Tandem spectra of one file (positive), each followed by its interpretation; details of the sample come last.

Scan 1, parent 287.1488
(57.071 7) [C4H9+]  (69.034 13) [C4H5O+ (*C(=O)C(=C)C)]  (81.070 4) [C6H9+]  (84.960 15)  (113.060 100) [C6H9O2+ (*CCOC(=O)C(=C)C)]  (114.063 6)  (265.898 7)
Identity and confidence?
Likely C=C(C)C(=O)OCCOCCOCCOC(=O)C(=C)C (C14H22O6, [M+H]+). Retention time: 98 s.
Structure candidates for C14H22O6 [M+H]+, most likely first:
- C=C(C)C(=O)OCCOCCOCCOC(=O)C(=C)C (0.71)
- other (0.29)

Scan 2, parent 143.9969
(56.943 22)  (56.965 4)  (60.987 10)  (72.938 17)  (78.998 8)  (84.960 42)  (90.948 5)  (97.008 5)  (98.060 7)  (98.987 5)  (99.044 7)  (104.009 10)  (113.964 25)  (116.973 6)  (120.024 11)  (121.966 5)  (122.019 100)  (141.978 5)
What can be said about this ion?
Reads as inorganic or metal-containing ion. A better scan would help confirm this. Retention time: 95 s.

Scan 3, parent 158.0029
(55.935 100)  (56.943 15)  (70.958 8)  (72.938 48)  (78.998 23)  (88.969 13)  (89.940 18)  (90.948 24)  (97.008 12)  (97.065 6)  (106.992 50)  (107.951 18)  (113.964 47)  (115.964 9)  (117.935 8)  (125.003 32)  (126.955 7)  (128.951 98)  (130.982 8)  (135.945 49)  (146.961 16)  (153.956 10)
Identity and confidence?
Reads as inorganic or metal-containing ion. Retention time: 94 s.

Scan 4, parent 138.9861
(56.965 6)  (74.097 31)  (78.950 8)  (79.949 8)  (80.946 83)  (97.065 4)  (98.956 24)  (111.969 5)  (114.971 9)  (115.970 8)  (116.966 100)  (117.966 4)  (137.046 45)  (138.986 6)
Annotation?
Reads as inorganic or metal-containing ion. Retention time: 95 s.

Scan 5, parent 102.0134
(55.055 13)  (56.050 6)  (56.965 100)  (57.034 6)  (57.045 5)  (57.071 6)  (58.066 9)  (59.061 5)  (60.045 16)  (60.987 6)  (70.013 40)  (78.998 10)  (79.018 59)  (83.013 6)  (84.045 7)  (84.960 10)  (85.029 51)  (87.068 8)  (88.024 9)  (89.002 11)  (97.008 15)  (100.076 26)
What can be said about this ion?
Small ions: 57.034 C3H5O+. Retention time: 94 s.

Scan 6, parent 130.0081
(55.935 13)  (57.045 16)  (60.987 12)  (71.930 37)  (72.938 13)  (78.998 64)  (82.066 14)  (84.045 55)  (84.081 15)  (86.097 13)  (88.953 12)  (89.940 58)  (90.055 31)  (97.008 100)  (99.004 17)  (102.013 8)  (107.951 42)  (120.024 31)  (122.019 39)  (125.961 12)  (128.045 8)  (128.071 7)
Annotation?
Unassigned. Retention time: 96 s.

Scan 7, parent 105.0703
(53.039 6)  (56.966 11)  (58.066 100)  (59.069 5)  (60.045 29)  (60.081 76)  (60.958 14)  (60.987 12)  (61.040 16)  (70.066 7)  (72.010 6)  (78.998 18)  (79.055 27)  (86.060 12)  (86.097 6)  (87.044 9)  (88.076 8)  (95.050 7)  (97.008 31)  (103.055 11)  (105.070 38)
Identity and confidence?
Best ion formula, uncertain: C8H9+. Possibly formed in the source. Retention time: 97 s.

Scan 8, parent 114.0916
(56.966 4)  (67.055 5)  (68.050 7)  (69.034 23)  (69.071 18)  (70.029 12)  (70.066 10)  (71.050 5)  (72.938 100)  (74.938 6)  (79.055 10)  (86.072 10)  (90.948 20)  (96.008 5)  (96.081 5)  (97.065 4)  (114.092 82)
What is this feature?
C6H12NO+; most likely C6H11NO as [M+H]+. No structure assigned. Retention time: 99 s.

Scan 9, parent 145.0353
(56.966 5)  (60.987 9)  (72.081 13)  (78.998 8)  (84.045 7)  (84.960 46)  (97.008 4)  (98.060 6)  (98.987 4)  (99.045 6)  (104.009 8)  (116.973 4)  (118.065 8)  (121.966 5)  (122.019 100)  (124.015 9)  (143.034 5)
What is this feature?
No confident match or formula. Retention time: 98 s.

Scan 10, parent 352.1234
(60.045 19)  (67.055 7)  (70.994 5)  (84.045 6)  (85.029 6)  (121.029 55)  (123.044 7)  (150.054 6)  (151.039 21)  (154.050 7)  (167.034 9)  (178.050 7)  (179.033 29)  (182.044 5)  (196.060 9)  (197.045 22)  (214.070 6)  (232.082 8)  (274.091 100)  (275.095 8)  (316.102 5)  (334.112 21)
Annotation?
C13H22NO10+; most likely C13H21NO10 as [M+H]+. No structure assigned. Retention time: 93 s.

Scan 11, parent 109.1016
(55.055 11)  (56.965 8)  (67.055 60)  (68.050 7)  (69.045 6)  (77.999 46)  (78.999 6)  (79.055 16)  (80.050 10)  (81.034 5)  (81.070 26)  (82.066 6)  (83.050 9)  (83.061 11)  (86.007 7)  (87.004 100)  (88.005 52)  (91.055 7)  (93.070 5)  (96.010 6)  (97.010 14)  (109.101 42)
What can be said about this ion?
Best ion formula, uncertain: C8H13+. A better scan would help confirm this. Some main peaks are unassigned, so the spectrum may be mixed. Retention time: 96 s.

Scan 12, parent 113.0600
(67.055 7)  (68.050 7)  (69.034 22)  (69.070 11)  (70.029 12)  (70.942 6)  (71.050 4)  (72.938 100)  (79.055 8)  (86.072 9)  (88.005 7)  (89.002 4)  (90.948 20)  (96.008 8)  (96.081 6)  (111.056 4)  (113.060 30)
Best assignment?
Composition C6H9O2+; not identified further. Possibly formed in the source. Some main peaks are unassigned, so the spectrum may be mixed. Retention time: 99 s.

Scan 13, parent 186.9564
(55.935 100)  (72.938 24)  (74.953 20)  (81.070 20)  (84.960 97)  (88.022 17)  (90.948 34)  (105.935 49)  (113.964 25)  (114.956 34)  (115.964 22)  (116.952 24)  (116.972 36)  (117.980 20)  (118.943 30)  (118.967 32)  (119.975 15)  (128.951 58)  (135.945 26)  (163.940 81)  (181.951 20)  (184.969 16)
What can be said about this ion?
Reads as inorganic or metal-containing ion. Retention time: 91 s.

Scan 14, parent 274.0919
(57.071 11) [C4H9+]  (60.045 28) [C2H6NO+]  (67.055 23) [C5H7+]  (81.070 21) [C6H9+]  (84.960 52)  (95.049 17) [C6H7O+]  (97.065 21) [C6H9O+]  (113.000 30)  (120.045 10) [C7H6NO+]  (121.029 100) [C7H5O2+]  (122.060 18) [C7H8NO+]  (150.055 11) [C8H8NO2+]  (151.039 19) [C8H7O3+]  (158.927 19)  (167.034 38) [C8H7O4+]  (179.034 11) [C9H7O4+]  (196.060 11) [C9H10NO4+]  (197.044 34)  (232.927 21)  (252.916 18)  (256.899 18)  (274.091 55) [precursor]
Identity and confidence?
[M+H-H2O]+ of C11H17NO8; a weak lead is 5-N-Acetyl-2-deoxy-2,3-didehydro-neuraminic acid, CC(=O)NC1C(O)C=C(C(=O)O)OC1C(O)C(O)CO or something close to it. Retention time: 93 s.
Structure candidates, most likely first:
- 5-N-Acetyl-2-deoxy-2,3-didehydro-neuraminic acid, CC(=O)NC1C(O)C=C(C(=O)O)OC1C(O)C(O)CO as [M+H-H2O]+ (0.41)
- N-acetylneuraminate, CC(=O)NC1C(O)CC(O)(C(=O)O)OC1C(O)C(O)CO as [M+H-2H2O]+ (0.24)
- CC(=O)NC1C2CC(O)(OC1C(O)C(O)CO)C(=O)O2 as [M+H-H2O]+ (0.07)
- other (0.28)

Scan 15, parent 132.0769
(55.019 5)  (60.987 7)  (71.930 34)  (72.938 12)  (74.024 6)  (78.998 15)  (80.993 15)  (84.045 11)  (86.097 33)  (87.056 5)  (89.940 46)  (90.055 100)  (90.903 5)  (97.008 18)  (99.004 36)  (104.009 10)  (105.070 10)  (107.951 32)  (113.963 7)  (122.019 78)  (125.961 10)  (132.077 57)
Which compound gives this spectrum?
Likely Creatine, CN(CC(=O)O)C(=N)N (C4H9N3O2, [M+H]+). Some main peaks are unassigned, so the spectrum may be mixed. Retention time: 93 s.

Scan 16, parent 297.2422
(55.055 33) [C4H7+]  (57.071 46) [C4H9+]  (67.055 43) [C5H7+]  (69.070 50) [C5H9+]  (71.086 26) [C5H11+]  (79.055 22) [C6H7+]  (81.070 65) [C6H9+]  (83.086 20) [C6H11+]  (84.960 25)  (93.070 40) [C7H9+]  (95.086 59) [C7H11+]  (107.086 31) [C8H11+]  (109.101 37) [C8H13+]  (136.062 100)  (200.918 31)  (216.891 53)  (244.886 34)  (254.910 57)  (256.907 27)  (272.880 48)  (272.919 20)  (279.232 53) [C18H31O2+]
Which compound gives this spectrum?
Composition C18H33O3+; not identified further. Retention time: 94 s.

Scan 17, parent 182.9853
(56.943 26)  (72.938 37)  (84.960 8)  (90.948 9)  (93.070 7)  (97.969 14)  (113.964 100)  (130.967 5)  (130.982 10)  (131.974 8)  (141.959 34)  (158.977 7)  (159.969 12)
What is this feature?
Reads as inorganic or metal-containing ion. Retention time: 99 s.

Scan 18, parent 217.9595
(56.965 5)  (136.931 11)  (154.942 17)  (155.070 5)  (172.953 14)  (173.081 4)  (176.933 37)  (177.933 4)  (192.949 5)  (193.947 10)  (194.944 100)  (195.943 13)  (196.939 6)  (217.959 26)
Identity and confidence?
Reads as inorganic or metal-containing ion. Retention time: 99 s.

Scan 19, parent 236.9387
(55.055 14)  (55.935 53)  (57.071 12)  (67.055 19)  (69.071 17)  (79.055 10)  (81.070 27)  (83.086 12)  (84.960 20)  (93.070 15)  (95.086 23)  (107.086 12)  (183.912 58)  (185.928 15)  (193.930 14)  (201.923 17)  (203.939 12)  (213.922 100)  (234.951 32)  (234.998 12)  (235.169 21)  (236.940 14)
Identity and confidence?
Reads as inorganic or metal-containing ion. A better scan would help confirm this. Retention time: 95 s.

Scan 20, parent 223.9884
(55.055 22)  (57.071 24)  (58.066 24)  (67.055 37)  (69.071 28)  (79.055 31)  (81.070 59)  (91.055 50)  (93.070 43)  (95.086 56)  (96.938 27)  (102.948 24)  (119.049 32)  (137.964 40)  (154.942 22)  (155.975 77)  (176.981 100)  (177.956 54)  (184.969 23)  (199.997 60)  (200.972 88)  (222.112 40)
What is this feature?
Reads as inorganic or metal-containing ion. A better scan would help confirm this. Retention time: 98 s.

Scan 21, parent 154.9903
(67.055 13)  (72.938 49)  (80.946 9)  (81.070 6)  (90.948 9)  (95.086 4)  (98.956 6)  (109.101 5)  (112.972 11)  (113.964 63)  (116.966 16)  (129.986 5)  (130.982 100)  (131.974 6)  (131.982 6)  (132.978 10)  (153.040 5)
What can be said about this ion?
Likely iron adduct ion: FeC4H7N2O+. A better scan would help confirm this. Retention time: 97 s.

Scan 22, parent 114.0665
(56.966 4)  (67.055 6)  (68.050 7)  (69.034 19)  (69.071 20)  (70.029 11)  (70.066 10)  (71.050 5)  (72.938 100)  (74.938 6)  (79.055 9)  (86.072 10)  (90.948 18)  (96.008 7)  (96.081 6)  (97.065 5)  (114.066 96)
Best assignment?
Best ion formula, uncertain: C4H8N3O+. Retention time: 99 s.

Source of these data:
Source: Mus musculus
MS platform: Q Exactive
Extract: methanol-water (1:1)
Method: C8 column, positive mode, Q Exactive
Material: heart slices
Latitude and longitude as deposited: 35.19 N, 97.44 W
Title: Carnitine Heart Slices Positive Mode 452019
